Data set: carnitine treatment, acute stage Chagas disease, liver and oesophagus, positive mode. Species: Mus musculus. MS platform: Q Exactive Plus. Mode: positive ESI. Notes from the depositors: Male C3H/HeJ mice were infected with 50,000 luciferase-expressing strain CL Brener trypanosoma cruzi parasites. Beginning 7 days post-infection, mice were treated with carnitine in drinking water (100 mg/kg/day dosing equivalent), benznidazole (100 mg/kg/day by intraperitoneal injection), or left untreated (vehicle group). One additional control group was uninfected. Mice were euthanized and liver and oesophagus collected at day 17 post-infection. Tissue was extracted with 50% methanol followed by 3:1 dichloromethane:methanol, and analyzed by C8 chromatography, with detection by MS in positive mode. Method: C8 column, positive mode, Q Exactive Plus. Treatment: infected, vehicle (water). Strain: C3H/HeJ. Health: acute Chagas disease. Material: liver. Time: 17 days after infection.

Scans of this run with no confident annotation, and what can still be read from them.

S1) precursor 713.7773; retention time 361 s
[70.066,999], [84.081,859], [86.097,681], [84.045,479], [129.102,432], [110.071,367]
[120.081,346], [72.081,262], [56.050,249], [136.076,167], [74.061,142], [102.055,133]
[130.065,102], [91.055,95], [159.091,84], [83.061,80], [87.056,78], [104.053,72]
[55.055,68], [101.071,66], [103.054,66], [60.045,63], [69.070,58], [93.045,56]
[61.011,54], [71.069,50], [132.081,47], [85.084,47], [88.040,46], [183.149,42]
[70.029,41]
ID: Low-mass fragments fit 159.091 C10H11N2+, 130.065 C9H8N+, 120.081 C8H10N+, 103.054 C8H7+, 102.055 C4H8NO2+, 101.071 C4H9N2O+, 93.045 C5H5N2+, 91.055 C7H7+, 87.056 C3H7N2O+, 86.097 C5H12N+, 84.081 C5H10N+, 84.045 C4H6NO+, 83.061 C4H7N2+, 74.061 C3H8NO+, 72.081 C4H10N+, 70.066 C4H8N+, 69.070 C5H9+, 60.045 C2H6NO+, 56.050 C3H6N+, 55.055 C4H7+. Formula: undetermined. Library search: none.

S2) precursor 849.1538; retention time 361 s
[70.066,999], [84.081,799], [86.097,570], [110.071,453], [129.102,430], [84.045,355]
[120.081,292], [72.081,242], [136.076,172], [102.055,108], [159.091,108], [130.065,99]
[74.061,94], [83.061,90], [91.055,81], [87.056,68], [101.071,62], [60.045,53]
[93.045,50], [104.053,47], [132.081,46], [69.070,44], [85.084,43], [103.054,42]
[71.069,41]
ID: Low-mass fragments fit 159.091 C10H11N2+, 130.065 C9H8N+, 120.081 C8H10N+, 102.055 C4H8NO2+, 101.071 C4H9N2O+, 91.055 C7H7+, 87.056 C3H7N2O+, 86.097 C5H12N+, 84.081 C5H10N+, 84.045 C4H6NO+, 83.061 C4H7N2+, 74.061 C3H8NO+, 72.081 C4H10N+, 70.066 C4H8N+, 60.045 C2H6NO+. Formula: undetermined. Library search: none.

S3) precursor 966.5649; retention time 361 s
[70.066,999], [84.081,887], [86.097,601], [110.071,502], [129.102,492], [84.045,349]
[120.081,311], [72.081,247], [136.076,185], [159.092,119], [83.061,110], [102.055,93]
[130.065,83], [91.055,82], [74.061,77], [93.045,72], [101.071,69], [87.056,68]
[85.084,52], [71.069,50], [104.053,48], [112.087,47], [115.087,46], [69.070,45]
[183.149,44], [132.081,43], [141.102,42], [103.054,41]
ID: Low-mass fragments fit 159.092 C10H11N2+, 130.065 C9H8N+, 120.081 C8H10N+, 102.055 C4H8NO2+, 101.071 C4H9N2O+, 93.045 C5H5N2+, 91.055 C7H7+, 87.056 C3H7N2O+, 86.097 C5H12N+, 84.081 C5H10N+, 84.045 C4H6NO+, 83.061 C4H7N2+, 74.061 C3H8NO+, 72.081 C4H10N+, 70.066 C4H8N+. Formula: undetermined. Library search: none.

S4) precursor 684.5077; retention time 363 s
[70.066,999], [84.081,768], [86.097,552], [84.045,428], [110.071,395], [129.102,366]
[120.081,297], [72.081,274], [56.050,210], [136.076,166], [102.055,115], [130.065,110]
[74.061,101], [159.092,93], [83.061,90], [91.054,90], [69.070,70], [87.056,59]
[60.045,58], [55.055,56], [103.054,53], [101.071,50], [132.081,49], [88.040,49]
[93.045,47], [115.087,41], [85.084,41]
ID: Low-mass fragments fit 159.092 C10H11N2+, 130.065 C9H8N+, 120.081 C8H10N+, 103.054 C8H7+, 102.055 C4H8NO2+, 101.071 C4H9N2O+, 91.054 C7H7+, 87.056 C3H7N2O+, 86.097 C5H12N+, 84.081 C5H10N+, 84.045 C4H6NO+, 83.061 C4H7N2+, 74.061 C3H8NO+, 72.081 C4H10N+, 70.066 C4H8N+, 69.070 C5H9+, 60.045 C2H6NO+, 56.050 C3H6N+, 55.055 C4H7+. Formula: undetermined. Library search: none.

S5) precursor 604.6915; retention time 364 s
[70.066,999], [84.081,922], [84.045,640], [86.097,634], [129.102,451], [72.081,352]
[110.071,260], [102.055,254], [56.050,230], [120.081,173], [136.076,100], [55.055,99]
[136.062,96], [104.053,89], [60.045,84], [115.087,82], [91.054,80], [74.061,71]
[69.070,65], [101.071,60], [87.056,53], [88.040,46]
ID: Low-mass fragments fit 120.081 C8H10N+, 115.087 C5H11N2O+, 102.055 C4H8NO2+, 101.071 C4H9N2O+, 91.054 C7H7+, 87.056 C3H7N2O+, 86.097 C5H12N+, 84.081 C5H10N+, 84.045 C4H6NO+, 74.061 C3H8NO+, 72.081 C4H10N+, 70.066 C4H8N+, 69.070 C5H9+, 60.045 C2H6NO+, 56.050 C3H6N+, 55.055 C4H7+. Formula: undetermined. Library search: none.

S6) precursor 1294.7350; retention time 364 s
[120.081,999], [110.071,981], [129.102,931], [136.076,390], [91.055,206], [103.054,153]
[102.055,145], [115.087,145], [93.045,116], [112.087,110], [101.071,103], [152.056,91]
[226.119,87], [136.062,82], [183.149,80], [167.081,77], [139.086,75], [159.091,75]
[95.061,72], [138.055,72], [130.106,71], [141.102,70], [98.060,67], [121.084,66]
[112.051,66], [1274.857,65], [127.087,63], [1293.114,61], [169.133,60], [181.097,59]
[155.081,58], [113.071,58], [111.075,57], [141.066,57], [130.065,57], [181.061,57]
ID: Low-mass fragments fit 159.091 C10H11N2+, 141.066 C6H9N2O2+, 130.065 C9H8N+, 120.081 C8H10N+, 115.087 C5H11N2O+, 113.071 C5H9N2O+, 112.087 C5H10N3+, 103.054 C8H7+, 102.055 C4H8NO2+, 101.071 C4H9N2O+, 98.060 C5H8NO+, 95.061 C5H7N2+, 93.045 C5H5N2+, 91.055 C7H7+. Formula: undetermined. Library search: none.

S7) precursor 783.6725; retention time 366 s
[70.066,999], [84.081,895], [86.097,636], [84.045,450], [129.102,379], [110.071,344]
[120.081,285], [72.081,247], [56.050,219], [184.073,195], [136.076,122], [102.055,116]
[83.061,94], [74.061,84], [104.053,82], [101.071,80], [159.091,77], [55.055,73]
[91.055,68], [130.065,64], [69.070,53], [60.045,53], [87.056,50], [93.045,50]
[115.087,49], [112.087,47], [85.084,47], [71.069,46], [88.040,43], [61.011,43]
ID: Low-mass fragments fit 159.091 C10H11N2+, 130.065 C9H8N+, 120.081 C8H10N+, 102.055 C4H8NO2+, 101.071 C4H9N2O+, 93.045 C5H5N2+, 91.055 C7H7+, 87.056 C3H7N2O+, 86.097 C5H12N+, 84.081 C5H10N+, 84.045 C4H6NO+, 83.061 C4H7N2+, 74.061 C3H8NO+, 72.081 C4H10N+, 70.066 C4H8N+, 69.070 C5H9+, 60.045 C2H6NO+, 56.050 C3H6N+, 55.055 C4H7+. Formula: undetermined. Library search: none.

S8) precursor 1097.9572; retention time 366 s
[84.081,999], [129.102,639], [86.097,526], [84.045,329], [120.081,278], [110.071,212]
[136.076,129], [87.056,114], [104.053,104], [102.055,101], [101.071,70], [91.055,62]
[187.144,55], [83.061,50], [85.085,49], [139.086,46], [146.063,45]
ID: Low-mass fragments fit 120.081 C8H10N+, 102.055 C4H8NO2+, 101.071 C4H9N2O+, 91.055 C7H7+, 87.056 C3H7N2O+, 86.097 C5H12N+, 84.081 C5H10N+, 84.045 C4H6NO+, 83.061 C4H7N2+. Formula: undetermined. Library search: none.

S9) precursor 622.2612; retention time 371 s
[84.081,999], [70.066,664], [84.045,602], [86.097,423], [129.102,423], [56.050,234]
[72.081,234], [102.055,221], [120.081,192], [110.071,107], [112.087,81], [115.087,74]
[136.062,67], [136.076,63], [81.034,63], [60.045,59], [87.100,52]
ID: Low-mass fragments fit 120.081 C8H10N+, 115.087 C5H11N2O+, 102.055 C4H8NO2+, 86.097 C5H12N+, 84.081 C5H10N+, 84.045 C4H6NO+, 81.034 C5H5O+, 72.081 C4H10N+, 70.066 C4H8N+, 60.045 C2H6NO+, 56.050 C3H6N+. Formula: undetermined. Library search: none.

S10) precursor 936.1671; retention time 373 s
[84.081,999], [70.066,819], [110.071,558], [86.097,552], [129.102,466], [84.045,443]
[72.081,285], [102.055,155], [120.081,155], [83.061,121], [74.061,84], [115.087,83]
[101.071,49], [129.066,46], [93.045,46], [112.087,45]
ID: Low-mass fragments fit 120.081 C8H10N+, 115.087 C5H11N2O+, 102.055 C4H8NO2+, 86.097 C5H12N+, 84.081 C5H10N+, 84.045 C4H6NO+, 83.061 C4H7N2+, 74.061 C3H8NO+, 72.081 C4H10N+, 70.066 C4H8N+. Formula: undetermined. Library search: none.
